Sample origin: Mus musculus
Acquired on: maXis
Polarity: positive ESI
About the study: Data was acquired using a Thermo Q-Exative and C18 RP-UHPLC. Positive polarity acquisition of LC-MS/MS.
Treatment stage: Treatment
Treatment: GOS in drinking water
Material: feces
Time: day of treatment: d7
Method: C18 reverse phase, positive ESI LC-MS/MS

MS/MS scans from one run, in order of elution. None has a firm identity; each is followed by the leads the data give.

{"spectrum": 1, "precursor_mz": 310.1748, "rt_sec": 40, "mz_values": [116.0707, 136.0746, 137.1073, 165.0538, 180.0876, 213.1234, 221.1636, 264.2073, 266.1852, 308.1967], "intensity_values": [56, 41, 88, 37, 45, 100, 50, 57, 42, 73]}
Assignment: Ion formula probably C15H24N3O4+.
Annotated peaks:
116.0707 = C5H10NO2+
136.0746 = C8H10NO+
137.1073 = C8H13N2+
165.0538 = C9H9O3+
213.1234 = C10H17N2O3+
221.1636 = C13H21N2O+
266.1852 = C14H24N3O2+
Possible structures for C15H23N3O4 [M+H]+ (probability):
tyrosyllysine, NCCCCC(NC(=O)C(N)Cc1ccc(O)cc1)C(=O)O: 0.19
H-Lys-Tyr-OH, NCCCCC(N)C(=O)NC(Cc1ccc(O)cc1)C(=O)O: 0.04
Pro-Pro-Pro, O=C(O)C1CCCN1C(=O)C1CCCN1C(=O)C1CCCN1: 0.04
other: 0.73

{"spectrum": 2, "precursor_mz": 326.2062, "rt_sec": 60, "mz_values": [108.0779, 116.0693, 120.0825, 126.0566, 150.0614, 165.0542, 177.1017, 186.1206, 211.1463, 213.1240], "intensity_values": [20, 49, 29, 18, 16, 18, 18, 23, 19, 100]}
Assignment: Ion formula probably C16H28N3O4+.

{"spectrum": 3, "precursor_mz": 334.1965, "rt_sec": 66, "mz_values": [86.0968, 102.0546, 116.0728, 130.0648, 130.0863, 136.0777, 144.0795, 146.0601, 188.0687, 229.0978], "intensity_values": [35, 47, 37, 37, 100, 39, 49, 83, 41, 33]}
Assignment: Ion formula probably C14H28N3O6+. This spectrum alone may not be enough to confirm it.
Annotated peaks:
86.0968 = C5H12N+
102.0546 = C4H8NO2+
130.0648 = C9H8N+
130.0863 = C6H12NO2+
144.0795 = C10H10N+
146.0601 = C9H8NO+
